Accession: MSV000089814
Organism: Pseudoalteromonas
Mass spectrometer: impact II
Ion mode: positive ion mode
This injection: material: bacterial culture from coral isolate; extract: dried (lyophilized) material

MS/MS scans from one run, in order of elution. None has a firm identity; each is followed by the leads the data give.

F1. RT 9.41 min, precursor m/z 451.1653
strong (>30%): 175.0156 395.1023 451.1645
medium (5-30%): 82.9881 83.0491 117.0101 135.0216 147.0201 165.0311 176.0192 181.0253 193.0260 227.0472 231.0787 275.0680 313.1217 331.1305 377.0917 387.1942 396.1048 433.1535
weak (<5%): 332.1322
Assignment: Mass differences fit C4H8 to 395.1023. Best ion formula, uncertain: C19H33O8P2+. Estimated probability 0.61.

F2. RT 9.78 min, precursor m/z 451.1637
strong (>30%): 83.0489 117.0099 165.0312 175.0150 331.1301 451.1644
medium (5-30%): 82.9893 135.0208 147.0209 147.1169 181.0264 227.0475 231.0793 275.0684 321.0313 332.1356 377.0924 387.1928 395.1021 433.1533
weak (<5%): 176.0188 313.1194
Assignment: Mass differences fit H2O to 433.1533, C4H8 to 395.1021. Best ion formula, uncertain: C19H33O8P2+. Estimated probability 0.61.

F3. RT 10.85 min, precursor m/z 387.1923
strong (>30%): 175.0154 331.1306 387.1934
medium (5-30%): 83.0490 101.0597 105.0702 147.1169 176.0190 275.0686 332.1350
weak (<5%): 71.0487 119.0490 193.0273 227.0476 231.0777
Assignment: Mass differences fit C4H8 to 331.1306. Small ions: 105.0702 C8H9+, 101.0597 C5H9O2+, 83.0490 C5H7O+. Candidate ion formulas, none certain: C19H32O6P+ (85% of fragment height); C24H28NaO3+ (85% of fragment height). The first would be C19H31O6P as [M+H]+. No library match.

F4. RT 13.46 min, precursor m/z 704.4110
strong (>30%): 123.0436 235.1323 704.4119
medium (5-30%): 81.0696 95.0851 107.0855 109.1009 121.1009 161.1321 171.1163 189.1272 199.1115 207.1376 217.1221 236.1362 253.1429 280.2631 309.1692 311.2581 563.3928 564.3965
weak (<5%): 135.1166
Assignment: Mass differences fit C2H8NO4P to 563.3928. Best ion formula, uncertain: C35H63NO11P+. Likely class: Glycerophospholipids. Estimated probability 0.81.

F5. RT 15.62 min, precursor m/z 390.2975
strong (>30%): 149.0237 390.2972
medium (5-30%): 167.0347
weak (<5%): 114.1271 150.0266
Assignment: Ion formula C22H41NNaO3+; adduct and structure open. Another ion of the same compound would help confirm this.

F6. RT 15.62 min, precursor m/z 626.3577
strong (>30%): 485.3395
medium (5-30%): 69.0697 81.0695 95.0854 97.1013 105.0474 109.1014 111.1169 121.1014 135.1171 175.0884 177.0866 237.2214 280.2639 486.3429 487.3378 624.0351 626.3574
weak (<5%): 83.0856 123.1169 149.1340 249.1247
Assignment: Mass differences fit C2H8NO4P to 485.3395. Small ions: 121.1014 C9H13+, 111.1169 C8H15+, 69.0697 C5H9+. No formula scored well. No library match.

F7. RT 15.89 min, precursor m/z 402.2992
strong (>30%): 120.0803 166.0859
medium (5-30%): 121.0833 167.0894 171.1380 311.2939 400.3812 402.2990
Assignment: A weak lead: FA 16:1 amide of phenylalanine, C25H39NO3, [M+H]+. Estimated probability 0.69.

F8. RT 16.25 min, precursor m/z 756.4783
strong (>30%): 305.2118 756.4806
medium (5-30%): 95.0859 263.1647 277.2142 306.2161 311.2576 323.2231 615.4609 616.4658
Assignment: Mass differences fit C2H8NO4P to 615.4609. Small ions: 95.0859 C7H11+. Candidate ion formulas, none certain: C38H72NNaO10P+ (100% of fragment height). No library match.

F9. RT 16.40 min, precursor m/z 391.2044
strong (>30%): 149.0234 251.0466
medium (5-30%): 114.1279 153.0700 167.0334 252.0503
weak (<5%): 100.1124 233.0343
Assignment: Likely Isodecyl diphenyl phosphate, CC(C)CCCCCCCOP(=O)(Oc1ccccc1)Oc1ccccc1 (C22H31O4P, [M+H]+). Likely class: Organic phosphoric acids and derivatives. Estimated probability 0.78.
Candidates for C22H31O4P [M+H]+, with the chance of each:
  Isodecyl diphenyl phosphate, CC(C)CCCCCCCOP(=O)(Oc1ccccc1)Oc1ccccc1, p=0.78
  3,7-dimethyloctyl diphenyl phosphate, CC(C)CCCC(C)CCOP(=O)(Oc1ccccc1)Oc1ccccc1, p=0.05
  decyl diphenyl phosphate, CCCCCCCCCCOP(=O)(Oc1ccccc1)Oc1ccccc1, p=0.03
  other, p=0.14

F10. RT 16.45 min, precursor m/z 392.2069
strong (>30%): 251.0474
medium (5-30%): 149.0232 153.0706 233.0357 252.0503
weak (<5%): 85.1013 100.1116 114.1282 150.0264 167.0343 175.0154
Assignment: [M+H]+ of C22H31O4P; best candidate, uncertain: Isodecyl diphenyl phosphate, CC(C)CCCCCCCOP(=O)(Oc1ccccc1)Oc1ccccc1. What was isolated is the M+1 isotope of that ion. Estimated probability 0.65.

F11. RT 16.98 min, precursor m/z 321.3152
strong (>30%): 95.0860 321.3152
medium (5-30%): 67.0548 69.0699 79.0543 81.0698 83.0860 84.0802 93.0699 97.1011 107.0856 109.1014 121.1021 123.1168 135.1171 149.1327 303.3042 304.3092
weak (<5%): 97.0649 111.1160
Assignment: Mass differences fit H2O to 303.3042. Small ions: 109.1014 C8H13+, 95.0860 C7H11+, 81.0698 C6H9+. No formula scored well. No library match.

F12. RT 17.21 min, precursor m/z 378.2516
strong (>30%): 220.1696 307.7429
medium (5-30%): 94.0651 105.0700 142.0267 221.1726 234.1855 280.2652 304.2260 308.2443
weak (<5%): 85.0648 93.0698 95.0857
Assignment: Small ions: 105.0700 C8H9+, 94.0651 C6H8N+. No formula scored well. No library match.

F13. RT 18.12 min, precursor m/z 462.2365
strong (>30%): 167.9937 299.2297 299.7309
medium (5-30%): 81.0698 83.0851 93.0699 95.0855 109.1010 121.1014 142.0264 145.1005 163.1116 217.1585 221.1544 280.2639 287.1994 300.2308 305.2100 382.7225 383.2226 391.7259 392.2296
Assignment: Small ions: 95.0855 C7H11+, 93.0699 C7H9+, 81.0698 C6H9+. No formula scored well. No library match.

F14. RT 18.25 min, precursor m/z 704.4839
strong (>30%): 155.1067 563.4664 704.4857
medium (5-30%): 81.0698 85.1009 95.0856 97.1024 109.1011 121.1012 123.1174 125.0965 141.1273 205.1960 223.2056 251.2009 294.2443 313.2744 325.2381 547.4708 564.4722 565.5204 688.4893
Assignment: Mass differences fit C2H8NO4P to 563.4664. Best ion formula, uncertain: C37H71NO9P+. Estimated probability 0.80.

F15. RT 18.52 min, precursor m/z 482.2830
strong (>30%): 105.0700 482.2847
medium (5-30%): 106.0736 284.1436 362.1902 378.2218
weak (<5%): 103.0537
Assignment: Tentatively N,4-bis(1-phenylethyl)-N-[4-(1-phenylethyl)phenyl]aniline, CC(c1ccccc1)c1ccc(N(c2ccc(C(C)c3ccccc3)cc2)C(C)c2ccccc2)cc1 or a related isomer (C36H35N, [M+H]+). Estimated probability 0.51.
Candidates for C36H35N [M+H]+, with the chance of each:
  N,4-bis(1-phenylethyl)-N-[4-(1-phenylethyl)phenyl]aniline, CC(c1ccccc1)c1ccc(N(c2ccc(C(C)c3ccccc3)cc2)C(C)c2ccccc2)cc1, p=0.34
  other, p=0.66

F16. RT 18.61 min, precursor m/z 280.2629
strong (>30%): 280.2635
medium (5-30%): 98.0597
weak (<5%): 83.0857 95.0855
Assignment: Likely formula C18H33NO ([M+H]+, ion C18H34NO+). Estimated probability 0.78.

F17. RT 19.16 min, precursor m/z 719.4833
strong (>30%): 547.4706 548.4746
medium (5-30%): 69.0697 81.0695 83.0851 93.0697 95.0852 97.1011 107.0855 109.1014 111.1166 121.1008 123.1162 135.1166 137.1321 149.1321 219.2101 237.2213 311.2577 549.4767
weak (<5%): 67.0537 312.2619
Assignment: Best ion formula, uncertain: C38H72O10P+.

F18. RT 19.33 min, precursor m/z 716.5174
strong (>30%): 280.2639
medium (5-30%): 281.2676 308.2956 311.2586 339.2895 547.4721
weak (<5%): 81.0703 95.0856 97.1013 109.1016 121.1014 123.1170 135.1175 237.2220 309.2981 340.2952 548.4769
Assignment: Likely formula C39H74NO8P ([M+H]+, ion C39H75NO8P+). Likely class: Glycerophospholipids. Estimated probability 0.80.
Candidates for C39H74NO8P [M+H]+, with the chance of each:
  CCCCCCC=CCCCCCCCC(=O)NCCOP(=O)(O)OCC(O)COC(=O)CCCCCCCC=CCCCCCCCC, p=0.11
  CCCCCCC=CCCCCCCCCCC(=O)NCCOP(=O)(O)OCC(O)COC(=O)CCCCCCCC=CCCCCCC, p=0.05
  other, p=0.84

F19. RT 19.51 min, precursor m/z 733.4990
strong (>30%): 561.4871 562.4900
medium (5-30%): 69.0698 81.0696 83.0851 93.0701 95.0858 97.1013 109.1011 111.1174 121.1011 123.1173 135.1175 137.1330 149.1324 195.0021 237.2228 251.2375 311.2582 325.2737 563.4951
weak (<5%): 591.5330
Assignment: Best ion formula, uncertain: C39H74O10P+.

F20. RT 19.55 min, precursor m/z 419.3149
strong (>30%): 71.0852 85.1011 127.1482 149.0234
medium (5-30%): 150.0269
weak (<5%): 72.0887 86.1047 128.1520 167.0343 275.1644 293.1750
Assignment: Likely Diisononyl phthalate, CC(C)CCCCCCOC(=O)c1ccccc1C(=O)OCCCCCCC(C)C or a close isomer (C26H42O4, [M+H]+). Likely class: Benzene and substituted derivatives. Estimated probability 0.75.
Candidates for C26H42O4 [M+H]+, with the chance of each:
  Diisononyl phthalate, CC(C)CCCCCCOC(=O)c1ccccc1C(=O)OCCCCCCC(C)C, p=0.75
  Bis(3,5,5-trimethylhexyl) phthalate, CC(CCOC(=O)c1ccccc1C(=O)OCCC(C)CC(C)(C)C)CC(C)(C)C, p=0.08
  other, p=0.17

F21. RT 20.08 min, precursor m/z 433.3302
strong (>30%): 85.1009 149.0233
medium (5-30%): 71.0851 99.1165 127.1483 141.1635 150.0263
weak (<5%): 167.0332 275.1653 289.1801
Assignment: Likely formula C27H44O4 ([M+H]+, ion C27H45O4+). Likely class: Benzene and substituted derivatives. Estimated probability 0.97.
Candidates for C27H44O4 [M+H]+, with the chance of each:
  2-O-decyl 1-O-nonyl benzene-1,2-dicarboxylate, CCCCCCCCCCOC(=O)c1ccccc1C(=O)OCCCCCCCCC, p=0.30
  CC(C)CCCCCCCOC(=O)c1ccccc1C(=O)OCCCCCCC(C)C, p=0.03
  CC(CCCOC(=O)c1ccccc1C(=O)OCCC(C)CC(C)(C)C)CC(C)(C)C (in silico), p=0.03
  other, p=0.64

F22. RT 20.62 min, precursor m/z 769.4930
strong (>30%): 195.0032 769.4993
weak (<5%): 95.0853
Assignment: Likely formula C40H75O10P ([M+Na]+, ion C40H75NaO10P+). Likely class: Glycerophospholipids. Estimated probability 0.87.

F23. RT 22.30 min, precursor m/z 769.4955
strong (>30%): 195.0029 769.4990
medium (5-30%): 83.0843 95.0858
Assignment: Best ion formula, uncertain: C40H75NaO10P+. Estimated probability 0.53.
